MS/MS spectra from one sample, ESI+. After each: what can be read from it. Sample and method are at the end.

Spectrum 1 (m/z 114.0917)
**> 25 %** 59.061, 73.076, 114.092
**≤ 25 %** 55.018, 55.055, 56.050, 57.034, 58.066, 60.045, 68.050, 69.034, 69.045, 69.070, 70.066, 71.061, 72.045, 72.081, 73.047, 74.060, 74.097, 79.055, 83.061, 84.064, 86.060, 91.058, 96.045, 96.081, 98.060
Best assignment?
C6H12NO+; most likely C6H11NO as [M+H]+. No structure assigned. tR 7.7 min.

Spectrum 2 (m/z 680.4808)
**> 25 %** 57.070 [C4H9+ from *C(C)(C)C], 383.141 [C22H24O4P+], 439.204 [C26H32O4P+], 495.267 [C30H40O4P+], 496.270, 551.331 [C34H48O4P+], 607.392 [C38H56O4P+]
**≤ 25 %** 67.055 [C5H7+], 73.029, 83.086, 89.060, 93.070, 97.101, 109.102 [C8H13+], 117.091, 310.311 [C20H40NO+], 311.295, 327.078 [C18H16O4P+], 383.243, 384.146, 440.208, 493.390, 497.275, 552.335, 608.397, 663.455 [C42H64O4P+], 664.459
Which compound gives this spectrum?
[M+NH4]+ of C42H63O4P, probably Tris(2,4-di-tert-butylphenyl)phosphate, CC(C)(C)c1ccc(OP(=O)(Oc2ccc(C(C)(C)C)cc2C(C)(C)C)Oc2ccc(C(C)(C)C)cc2C(C)(C)C)c(C(C)(C)C)c1. Estimated probability 0.74. tR 7.6 min.
Possible structures for C42H63O4P [M+NH4]+ (probability): Tris(2,4-di-tert-butylphenyl)phosphate, CC(C)(C)c1ccc(OP(=O)(Oc2ccc(C(C)(C)C)cc2C(C)(C)C)Oc2ccc(C(C)(C)C)cc2C(C)(C)C)c(C(C)(C)C)c1 (74%) | other (26%)

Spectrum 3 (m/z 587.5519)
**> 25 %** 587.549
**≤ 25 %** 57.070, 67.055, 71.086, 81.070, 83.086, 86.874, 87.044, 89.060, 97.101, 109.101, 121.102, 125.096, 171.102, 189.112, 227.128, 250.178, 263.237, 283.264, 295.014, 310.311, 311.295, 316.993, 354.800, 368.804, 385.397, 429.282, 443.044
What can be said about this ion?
Unknown. tR 7.6 min.

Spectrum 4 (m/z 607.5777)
**> 25 %** 309.327 [C20H41N2+], 310.311 [C20H40NO+], 323.306 [C20H39N2O+], 324.290 [C20H38NO2+]
**≤ 25 %** 57.070 [C4H9+], 71.086 [C5H11+], 81.070 [C6H9+], 83.086, 89.060, 95.086, 97.101, 109.101, 133.087, 280.264 [C18H34NO+], 282.279 [C18H36NO+], 306.280 [C20H36NO+], 308.295 [C20H38NO+], 311.314, 324.309, 325.294, 327.337 [C20H43N2O+], 328.341, 341.316, 342.320, 563.550, 607.577 [precursor]
Best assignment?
C38H75N2O3+; most likely C38H74N2O3 as [M+H]+. No structure assigned. Estimated probability 0.88. tR 7.5 min.

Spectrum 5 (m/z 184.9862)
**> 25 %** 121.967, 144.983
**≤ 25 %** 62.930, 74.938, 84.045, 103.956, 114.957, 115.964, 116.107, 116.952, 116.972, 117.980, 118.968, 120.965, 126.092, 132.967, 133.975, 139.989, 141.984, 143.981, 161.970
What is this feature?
Reads as inorganic or metal-containing ion. Estimated probability 0.80. tR 7.6 min.

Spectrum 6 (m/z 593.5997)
**> 25 %** 309.327 [C20H41N2+], 310.311 [C20H40NO+]
**≤ 25 %** 71.061 [C3H7N2+], 72.045 [C3H6NO+], 89.071 [C3H9N2O+], 282.280, 311.314, 327.304, 327.337 [C20H43N2O+], 328.341, 593.599 [precursor]
Annotation?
Likely CCCCCCCCCCCCCCCCCC(=O)NCCNC(=O)CCCCCCCCCCCCCCCCC or a close isomer (C38H76N2O2, [M+H]+). Class: Fatty Acyls. Estimated probability 0.74. tR 7.6 min.
Possible structures for C38H76N2O2 [M+H]+ (probability): CCCCCCCCCCCCCCCCCC(=O)NCCNC(=O)CCCCCCCCCCCCCCCCC (74%) | other (26%)

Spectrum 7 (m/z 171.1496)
**> 25 %** 72.045 [C3H6NO+], 89.071 [C3H9N2O+], 171.150 [precursor]
**≤ 25 %** 55.055 [C4H7+], 59.061 [C2H7N2+], 60.045, 69.070, 70.065 [C4H8N+], 83.086 [C6H11+], 84.081, 85.040 [C3H5N2O+], 86.060, 90.977, 111.092 [C6H11N2+], 112.040, 112.076 [C6H10NO+], 113.108 [C6H13N2+], 114.055, 114.092 [C6H12NO+], 129.103 [C6H13N2O+], 130.062, 131.082, 154.086, 155.064
Which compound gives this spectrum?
C9H19N2O+; most likely C9H18N2O as [M+H]+. No structure assigned. Estimated probability 0.86. tR 7.5 min.
Possible structures for C9H18N2O [M+H]+ (probability): 3-Cyclohexyl-1,1-dimethylurea, CN(C)C(=O)NC1CCCCC1 (27%) | other (73%)

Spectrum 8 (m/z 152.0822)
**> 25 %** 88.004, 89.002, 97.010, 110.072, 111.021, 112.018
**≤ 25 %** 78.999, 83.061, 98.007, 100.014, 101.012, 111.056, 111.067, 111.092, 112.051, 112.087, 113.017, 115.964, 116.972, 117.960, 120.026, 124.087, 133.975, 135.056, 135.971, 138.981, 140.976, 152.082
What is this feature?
Ion formula C7H10N3O+; adduct and structure open. This scan alone may not settle the call. Much of the strong signal is not assigned to this ion. tR 7.5 min.

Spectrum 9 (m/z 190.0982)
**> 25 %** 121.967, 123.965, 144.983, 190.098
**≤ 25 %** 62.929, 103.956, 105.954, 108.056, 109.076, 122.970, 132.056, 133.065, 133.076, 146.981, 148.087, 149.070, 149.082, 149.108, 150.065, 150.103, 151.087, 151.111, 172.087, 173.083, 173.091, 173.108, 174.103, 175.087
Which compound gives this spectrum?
Ion formula C10H12N3O+; adduct and structure open. This scan alone may not settle the call. Much of the strong signal is not assigned to this ion. tR 7.7 min.

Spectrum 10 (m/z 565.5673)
**> 25 %** 281.296 [C18H37N2+], 282.280 [C18H36NO+], 309.327 [C20H41N2+], 310.311 [C20H40NO+]
**≤ 25 %** 89.059, 133.087, 283.283, 299.306 [C18H39N2O+], 300.310, 309.301, 311.314, 327.337 [C20H43N2O+], 328.341, 565.568 [precursor]
What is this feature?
Likely N-[2-(hexadecanoylamino)ethyl]octadecanamide, CCCCCCCCCCCCCCCCCC(=O)NCCNC(=O)CCCCCCCCCCCCCCC or a close isomer (C36H72N2O2, [M+H]+). Class: Fatty Acyls. Estimated probability 0.73. tR 7.7 min.
Possible structures for C36H72N2O2 [M+H]+ (probability): N-[2-(hexadecanoylamino)ethyl]octadecanamide, CCCCCCCCCCCCCCCCCC(=O)NCCNC(=O)CCCCCCCCCCCCCCC (73%) | other (27%)

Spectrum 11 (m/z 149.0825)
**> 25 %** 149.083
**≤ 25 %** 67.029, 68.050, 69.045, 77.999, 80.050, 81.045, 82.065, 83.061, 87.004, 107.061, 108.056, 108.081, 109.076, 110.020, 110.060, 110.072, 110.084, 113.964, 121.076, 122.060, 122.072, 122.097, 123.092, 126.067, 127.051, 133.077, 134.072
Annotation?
Ion formula C7H9N4+; adduct and structure open. This scan alone may not settle the call. tR 7.7 min.

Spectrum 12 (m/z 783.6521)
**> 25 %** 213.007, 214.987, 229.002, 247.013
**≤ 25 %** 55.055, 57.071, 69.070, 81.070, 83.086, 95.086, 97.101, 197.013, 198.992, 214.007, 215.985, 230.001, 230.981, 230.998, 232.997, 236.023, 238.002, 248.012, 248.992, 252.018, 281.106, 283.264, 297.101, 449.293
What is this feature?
Unknown. tR 7.5 min.

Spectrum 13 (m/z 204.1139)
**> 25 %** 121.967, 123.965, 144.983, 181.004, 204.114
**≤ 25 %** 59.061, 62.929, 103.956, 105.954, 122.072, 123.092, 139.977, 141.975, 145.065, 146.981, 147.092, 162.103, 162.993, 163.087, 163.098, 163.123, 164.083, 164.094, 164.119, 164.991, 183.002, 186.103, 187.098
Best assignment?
Ion formula probably C11H14N3O+. This spectrum alone may not be enough to confirm it. Much of the strong signal is not assigned to this ion. tR 7.7 min.

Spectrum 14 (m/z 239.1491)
**> 25 %** 89.060 [C4H9O2+ from *CCOCCO], 133.086 [C6H13O3+ from *CCOCCOCCO]
**≤ 25 %** 57.070, 64.978, 69.070, 73.029 [C3H5O2+], 90.063, 90.977, 91.054 [C7H7+], 129.933, 130.087, 151.097, 158.964, 177.113 [C8H17O4+ from *CCOCCOCCOCCO], 195.124 [C8H19O5+], 198.186, 239.149 [precursor]
Best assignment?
[M+H]+ of C10H22O6, probably pentaethylene glycol, OCCOCCOCCOCCOCCO. Estimated probability 0.86. tR 7.6 min.
Possible structures for C10H22O6 [M+H]+ (probability): pentaethylene glycol, OCCOCCOCCOCCOCCO (86%) | other (14%)

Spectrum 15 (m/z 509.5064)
**> 25 %** 253.264 [C16H33N2+], 254.248 [C16H32NO+], 281.295 [C18H37N2+], 282.280 [C18H36NO+]
**≤ 25 %** 57.070 [C4H9+], 87.044, 89.060, 133.087, 225.233 [C14H29N2+], 226.217 [C14H28NO+], 227.220, 243.243, 255.252, 271.275 [C16H35N2O+], 272.278, 283.283, 299.306 [C18H39N2O+], 300.310, 309.327 [C20H41N2+], 310.311 [C20H40NO+], 311.314, 327.337, 509.507 [precursor]
Best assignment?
Tentatively N-[2-(tetradecanoylamino)ethyl]hexadecanamide, CCCCCCCCCCCCCCCC(=O)NCCNC(=O)CCCCCCCCCCCCC or a related isomer (C32H64N2O2, [M+H]+). Estimated probability 0.61. tR 7.6 min.
Possible structures for C32H64N2O2 [M+H]+ (probability): N-[2-(tetradecanoylamino)ethyl]hexadecanamide, CCCCCCCCCCCCCCCC(=O)NCCNC(=O)CCCCCCCCCCCCC (61%) | other (39%)

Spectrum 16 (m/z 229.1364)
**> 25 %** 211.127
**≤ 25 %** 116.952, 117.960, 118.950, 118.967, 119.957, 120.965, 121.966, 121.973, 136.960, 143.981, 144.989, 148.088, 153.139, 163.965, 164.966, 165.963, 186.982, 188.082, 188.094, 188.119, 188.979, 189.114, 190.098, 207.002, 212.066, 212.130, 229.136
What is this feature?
Neutral losses: H2O to 211.127. tR 7.6 min.

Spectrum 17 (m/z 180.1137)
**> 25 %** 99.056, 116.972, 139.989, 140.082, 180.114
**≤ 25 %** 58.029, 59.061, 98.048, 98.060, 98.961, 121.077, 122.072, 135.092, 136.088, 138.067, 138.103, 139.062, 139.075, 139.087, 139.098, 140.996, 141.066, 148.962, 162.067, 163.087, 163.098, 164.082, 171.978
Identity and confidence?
Ion formula C9H14N3O+; adduct and structure open. This scan alone may not settle the call. Much of the strong signal is not assigned to this ion. tR 7.6 min.

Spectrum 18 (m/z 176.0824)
**> 25 %** 176.082 [precursor]
**≤ 25 %** 94.065 [C6H8N+], 95.061 [C5H7N2+], 107.061 [C6H7N2+], 109.076 [C6H9N2+], 119.050 [C8H7O+], 133.077 [C8H9N2+], 134.072 [C7H8N3+], 135.056 [C7H7N2O+], 135.067, 135.092, 136.076 [C8H10NO+], 136.088, 136.100, 137.072 [C7H9N2O+], 137.083, 137.095, 148.087 [C8H10N3+], 149.071 [C8H9N2O+], 149.083, 149.108, 150.103, 158.072 [C9H8N3+], 159.067, 159.092, 160.076, 160.087, 161.071
Which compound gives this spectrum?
C9H10N3O+; most likely C9H9N3O as [M+H]+. No structure assigned. Estimated probability 0.80. tR 7.7 min.

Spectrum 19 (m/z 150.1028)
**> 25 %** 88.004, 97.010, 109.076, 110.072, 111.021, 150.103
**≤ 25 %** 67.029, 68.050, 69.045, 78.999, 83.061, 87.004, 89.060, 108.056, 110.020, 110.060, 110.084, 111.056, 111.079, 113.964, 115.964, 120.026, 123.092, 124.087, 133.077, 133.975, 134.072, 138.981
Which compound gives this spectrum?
Ion formula C8H12N3+; adduct and structure open. This scan alone may not settle the call. Much of the strong signal is not assigned to this ion. tR 7.6 min.

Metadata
Acquired on: Q-Exactive
Sample: run type: blank
Title: ApoEKO IHC mousegut
MassIVE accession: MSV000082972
